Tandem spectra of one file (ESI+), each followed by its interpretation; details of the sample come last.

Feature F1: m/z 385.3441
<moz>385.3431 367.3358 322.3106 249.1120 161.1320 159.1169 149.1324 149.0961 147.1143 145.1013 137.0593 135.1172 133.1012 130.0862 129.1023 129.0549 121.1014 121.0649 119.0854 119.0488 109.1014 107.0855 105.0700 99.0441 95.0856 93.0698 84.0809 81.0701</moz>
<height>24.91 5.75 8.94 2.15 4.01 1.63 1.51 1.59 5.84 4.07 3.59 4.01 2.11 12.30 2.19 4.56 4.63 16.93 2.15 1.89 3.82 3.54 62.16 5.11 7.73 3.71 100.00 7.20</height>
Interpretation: Low-mass fragments fit 130.0862 C6H12NO2+, 121.0649 C8H9O+, 105.0700 C8H9+, 99.0441 C5H7O2+, 95.0856 C7H11+, 84.0809 C5H10N+, 81.0701 C6H9+. Possible markers: 84.0809 (lysine or pipecolate immonium). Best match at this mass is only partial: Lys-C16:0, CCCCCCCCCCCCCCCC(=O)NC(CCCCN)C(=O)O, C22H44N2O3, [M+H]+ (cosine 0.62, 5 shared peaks). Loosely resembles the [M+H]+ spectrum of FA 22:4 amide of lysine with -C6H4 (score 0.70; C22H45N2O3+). RT = 364 s

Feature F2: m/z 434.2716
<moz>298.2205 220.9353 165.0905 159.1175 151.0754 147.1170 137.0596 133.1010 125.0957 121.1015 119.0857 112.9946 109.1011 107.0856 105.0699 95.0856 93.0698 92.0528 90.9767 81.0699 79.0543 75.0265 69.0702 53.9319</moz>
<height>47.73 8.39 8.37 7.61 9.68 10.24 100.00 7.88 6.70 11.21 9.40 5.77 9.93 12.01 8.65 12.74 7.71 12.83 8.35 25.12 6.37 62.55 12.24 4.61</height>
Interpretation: Formula candidates: C25H40NO3S+ (score 0.87, explains 93%). If right, neutral C25H39NO3S, [M+H]+. Assuming C25H40NO3S+: fragments: 298.2205 C17H32NOS+, 165.0905 C10H13O2+, 159.1175 C12H15+, 151.0754 C9H11O2+, 147.1170 C11H15+, 137.0596 C8H9O2+, 133.1010 C10H13+, 125.0957 C8H13O+, 121.1015 C9H13+, 119.0857 C9H11+, 109.1011 C8H13+, 107.0856 C8H11+, 105.0699 C8H9+, 95.0856 C7H11+, 93.0698 C7H9+, 92.0528 C3H10NS+, 81.0699 C6H9+, 79.0543 C6H7+, 75.0265 C3H7S+, 69.0702 C5H9+. RT = 365 s

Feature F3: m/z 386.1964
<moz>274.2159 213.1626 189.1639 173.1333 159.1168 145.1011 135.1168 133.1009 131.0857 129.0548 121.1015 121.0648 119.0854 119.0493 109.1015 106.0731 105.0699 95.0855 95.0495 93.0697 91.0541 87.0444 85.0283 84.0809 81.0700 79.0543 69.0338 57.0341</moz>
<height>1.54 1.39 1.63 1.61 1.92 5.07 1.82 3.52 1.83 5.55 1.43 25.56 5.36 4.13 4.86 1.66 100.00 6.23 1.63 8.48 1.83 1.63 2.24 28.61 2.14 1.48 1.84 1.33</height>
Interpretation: Best ion formula, uncertain: C22H28NO5+. RT = 366 s.
Peak assignments: m/z 145.1011 C11H13+; m/z 129.0548 C6H9O3+; m/z 121.0648 C8H9O+; m/z 119.0854 C9H11+; m/z 119.0493 C8H7O+; m/z 109.1015 C8H13+; m/z 105.0699 C8H9+; m/z 95.0855 C7H11+; m/z 93.0697 C7H9+

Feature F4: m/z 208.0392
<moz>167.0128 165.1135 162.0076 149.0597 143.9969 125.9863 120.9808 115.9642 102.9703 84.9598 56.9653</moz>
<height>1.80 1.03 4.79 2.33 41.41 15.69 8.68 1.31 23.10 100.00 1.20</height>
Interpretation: Reads as calcium adduct ion (CaC7H10N3O2+). RT = 367 s

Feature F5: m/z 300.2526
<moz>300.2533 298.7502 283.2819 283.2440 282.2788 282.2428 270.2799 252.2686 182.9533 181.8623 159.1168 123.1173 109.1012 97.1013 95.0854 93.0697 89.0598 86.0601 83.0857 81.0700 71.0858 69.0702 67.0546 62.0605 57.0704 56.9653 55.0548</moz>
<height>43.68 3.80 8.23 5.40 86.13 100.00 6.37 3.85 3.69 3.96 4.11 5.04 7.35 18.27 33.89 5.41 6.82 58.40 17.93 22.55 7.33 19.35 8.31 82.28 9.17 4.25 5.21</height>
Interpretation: C17H34NO3+; most likely C17H33NO3 as [M+H]+. No structure assigned. RT = 368 s.
Peak assignments: m/z 300.2533 precursor; m/z 282.2428 C17H32NO2+ (loss of H2O); m/z 159.1168 C12H15+ (loss of C5H19NO3); m/z 123.1173 C9H15+ (loss of C8H19NO3); m/z 109.1012 C8H13+ (loss of C9H21NO3); m/z 97.1013 C7H13+; m/z 95.0854 C7H11+; m/z 93.0697 C7H9+; m/z 86.0601 C4H8NO+; m/z 83.0857 C6H11+; m/z 81.0700 C6H9+; m/z 71.0858 C5H11+; m/z 69.0702 C5H9+; m/z 67.0546 C5H7+; m/z 62.0605 C2H8NO+; m/z 57.0704 C4H9+; m/z 55.0548 C4H7+
Chance of each structure for C17H33NO3 [M+H]+: CCCCCCCCCCCCC(=O)CC(=O)NCCO (in silico) (0.06); 2-[methyl(tetradecanoyl)amino]acetic acid, CCCCCCCCCCCCCC(=O)N(C)CC(=O)O (0.03); CCCCC(=O)CCCCCCCCCC(=O)NCCO (in silico) (0.03); something else (0.88)

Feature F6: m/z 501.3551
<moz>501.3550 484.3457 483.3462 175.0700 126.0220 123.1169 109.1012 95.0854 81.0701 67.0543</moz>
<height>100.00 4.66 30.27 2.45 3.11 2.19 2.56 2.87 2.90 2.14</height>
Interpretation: Best ion formula, uncertain: C29H50NaO5+. This scan alone may not settle the call. RT = 368 s.
Peak assignments: m/z 501.3550 precursor; m/z 483.3462 C29H48NaO4+ (loss of H2O); m/z 123.1169 C9H15+; m/z 109.1012 C8H13+; m/z 95.0854 C7H11+; m/z 81.0701 C6H9+; m/z 67.0543 C5H7+
Chance of each structure for C29H50O5 [M+Na]+: CCC(C(C)C)C(O)C(O)C(C)C1CCC2C3CC(=O)C4(O)CC(O)CCC4(C)C3CCC12C (0.15); something else (0.85)

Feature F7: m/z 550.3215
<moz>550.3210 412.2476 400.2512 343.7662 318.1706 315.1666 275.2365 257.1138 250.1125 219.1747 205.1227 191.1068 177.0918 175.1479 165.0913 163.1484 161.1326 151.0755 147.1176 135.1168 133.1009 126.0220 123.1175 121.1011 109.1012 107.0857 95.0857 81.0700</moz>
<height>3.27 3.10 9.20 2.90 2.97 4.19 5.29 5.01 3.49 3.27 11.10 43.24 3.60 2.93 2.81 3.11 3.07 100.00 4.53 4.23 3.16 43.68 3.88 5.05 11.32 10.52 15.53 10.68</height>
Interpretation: C30H48NO6S+; most likely C30H47NO6S as [M+H]+. No structure assigned. RT = 368 s.
Peak assignments: m/z 550.3210 precursor; m/z 400.2512 C21H38NO4S+ (loss of C9H10O2); m/z 275.2365 C19H31O+; m/z 205.1227 C13H17O2+; m/z 191.1068 C12H15O2+; m/z 151.0755 C9H11O2+; m/z 147.1176 C11H15+; m/z 135.1168 C10H15+; m/z 126.0220 C2H8NO3S+; m/z 121.1011 C9H13+; m/z 109.1012 C8H13+; m/z 107.0857 C8H11+; m/z 95.0857 C7H11+; m/z 81.0700 C6H9+

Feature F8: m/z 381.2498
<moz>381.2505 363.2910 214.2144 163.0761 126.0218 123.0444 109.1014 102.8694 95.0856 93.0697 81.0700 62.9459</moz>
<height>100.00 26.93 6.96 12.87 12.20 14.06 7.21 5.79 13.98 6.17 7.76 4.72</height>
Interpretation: C22H34N2NaO2+; most likely C22H34N2O2 as [M+Na]+. No structure assigned. This ion alone may not settle the call. RT = 369 s.
Peak assignments: m/z 381.2505 precursor; m/z 163.0761 C10H11O2+; m/z 123.0444 C7H7O2+; m/z 109.1014 C8H13+; m/z 95.0856 C7H11+; m/z 93.0697 C7H9+; m/z 81.0700 C6H9+
